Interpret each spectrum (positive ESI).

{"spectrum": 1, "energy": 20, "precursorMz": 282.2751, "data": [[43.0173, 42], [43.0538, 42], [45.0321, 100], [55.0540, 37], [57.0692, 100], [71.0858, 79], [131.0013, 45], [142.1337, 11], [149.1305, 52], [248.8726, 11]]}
Low-mass fragments fit 57.0692 C4H9+, 55.0540 C4H7+, 43.0538 C3H7+, 43.0173 C2H3O+. RT = 1600 s

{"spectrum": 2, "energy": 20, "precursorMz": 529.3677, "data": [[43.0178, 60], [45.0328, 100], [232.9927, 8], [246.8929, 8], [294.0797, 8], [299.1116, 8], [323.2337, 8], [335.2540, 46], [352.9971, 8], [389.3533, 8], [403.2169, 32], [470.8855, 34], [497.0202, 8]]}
Low-mass fragments fit 45.0328 C2H5O+, 43.0178 C2H3O+. RT = 1600 s

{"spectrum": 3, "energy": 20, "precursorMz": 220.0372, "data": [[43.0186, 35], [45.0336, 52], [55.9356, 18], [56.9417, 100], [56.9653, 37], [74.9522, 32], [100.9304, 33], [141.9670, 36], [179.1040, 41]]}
Likely inorganic or metal-containing ion. RT = 1600 s

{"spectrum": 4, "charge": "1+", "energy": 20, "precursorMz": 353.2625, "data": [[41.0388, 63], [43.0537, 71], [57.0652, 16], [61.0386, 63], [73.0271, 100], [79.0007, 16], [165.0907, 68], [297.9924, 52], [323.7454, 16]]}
Low-mass fragments fit 43.0537 C3H7+, 41.0388 C3H5+. RT = 1600 s

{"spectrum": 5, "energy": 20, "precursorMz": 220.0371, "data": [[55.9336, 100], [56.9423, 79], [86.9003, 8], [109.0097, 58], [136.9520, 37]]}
Likely inorganic or metal-containing ion. RT = 1601 s

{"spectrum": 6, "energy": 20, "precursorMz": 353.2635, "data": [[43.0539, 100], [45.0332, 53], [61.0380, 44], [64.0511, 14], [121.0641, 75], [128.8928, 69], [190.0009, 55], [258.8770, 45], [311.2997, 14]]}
Low-mass fragments fit 121.0641 C8H9O+, 45.0332 C2H5O+, 43.0539 C3H7+. RT = 1601 s

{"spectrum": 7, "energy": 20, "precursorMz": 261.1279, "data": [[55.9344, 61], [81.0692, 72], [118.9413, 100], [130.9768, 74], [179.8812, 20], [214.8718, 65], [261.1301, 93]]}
Composition C10H22NaO6+; not identified further. Another ion of the same compound would help confirm this. Some main peaks are unassigned, so the spectrum may be mixed. RT = 1601 s

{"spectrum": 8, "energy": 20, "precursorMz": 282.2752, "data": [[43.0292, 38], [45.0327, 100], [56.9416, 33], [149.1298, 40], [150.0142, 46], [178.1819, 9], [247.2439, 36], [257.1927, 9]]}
Composition C18H36NO+; not identified further. A better scan would help confirm this. Some main peaks are unassigned, so the spectrum may be mixed. RT = 1601 s

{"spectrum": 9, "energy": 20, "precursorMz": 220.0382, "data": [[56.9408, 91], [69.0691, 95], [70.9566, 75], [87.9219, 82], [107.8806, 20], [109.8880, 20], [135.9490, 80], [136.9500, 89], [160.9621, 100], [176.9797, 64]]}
Likely inorganic or metal-containing ion. RT = 1602 s

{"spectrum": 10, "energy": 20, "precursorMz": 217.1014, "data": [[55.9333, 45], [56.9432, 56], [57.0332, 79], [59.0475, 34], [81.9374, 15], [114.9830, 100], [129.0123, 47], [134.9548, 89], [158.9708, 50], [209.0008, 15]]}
Likely inorganic or metal-containing ion. A better scan would help confirm this. RT = 1602 s

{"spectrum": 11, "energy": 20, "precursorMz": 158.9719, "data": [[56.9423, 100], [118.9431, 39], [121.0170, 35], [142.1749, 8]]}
Likely inorganic or metal-containing ion. RT = 1602 s

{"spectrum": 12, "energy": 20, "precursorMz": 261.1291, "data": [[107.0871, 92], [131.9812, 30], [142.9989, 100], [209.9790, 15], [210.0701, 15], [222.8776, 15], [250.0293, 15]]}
Best ion formula, uncertain: C10H22NaO6+. Another ion of the same compound would help confirm this. Some main peaks are unassigned, so the spectrum may be mixed. RT = 1602 s

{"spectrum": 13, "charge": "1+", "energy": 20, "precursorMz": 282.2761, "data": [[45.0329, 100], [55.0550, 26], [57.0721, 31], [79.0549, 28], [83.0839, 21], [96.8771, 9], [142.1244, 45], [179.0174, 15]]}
Composition C18H36NO+; not identified further. A better scan would help confirm this. RT = 1602 s

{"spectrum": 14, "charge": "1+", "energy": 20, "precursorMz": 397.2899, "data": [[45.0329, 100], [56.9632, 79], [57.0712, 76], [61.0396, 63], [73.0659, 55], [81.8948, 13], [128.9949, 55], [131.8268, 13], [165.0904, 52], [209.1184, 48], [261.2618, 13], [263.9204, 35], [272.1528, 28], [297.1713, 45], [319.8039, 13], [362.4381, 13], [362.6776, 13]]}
Best ion formula, uncertain: C23H41O5+. A better scan would help confirm this. RT = 1603 s

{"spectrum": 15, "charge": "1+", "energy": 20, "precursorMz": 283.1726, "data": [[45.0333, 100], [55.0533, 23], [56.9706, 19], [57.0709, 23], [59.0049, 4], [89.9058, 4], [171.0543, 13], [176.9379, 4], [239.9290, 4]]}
C12H27O7+; most likely C12H26O7 as [M+H]+. No structure assigned. A better scan would help confirm this. RT = 1603 s.
Fragment ions: 55.0533 C4H7+; 45.0333 C2H5O+
Ranked candidates for C12H26O7 [M+H]+: Hexaethylene glycol, OCCOCCOCCOCCOCCOCCO (0.18); OCCOCC(CCO)(COCCO)COCCO (0.08); other (0.74)

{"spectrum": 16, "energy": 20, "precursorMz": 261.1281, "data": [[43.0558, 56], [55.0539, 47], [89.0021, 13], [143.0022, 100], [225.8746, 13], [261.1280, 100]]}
Composition C10H22NaO6+; not identified further. Another ion of the same compound would help confirm this. Some main peaks are unassigned, so the spectrum may be mixed. RT = 1603 s

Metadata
Species: Homo sapiens
MS platform: Bruker TIMS tof MS
Material: urine
Extract: FASP residue (concentrate)
Run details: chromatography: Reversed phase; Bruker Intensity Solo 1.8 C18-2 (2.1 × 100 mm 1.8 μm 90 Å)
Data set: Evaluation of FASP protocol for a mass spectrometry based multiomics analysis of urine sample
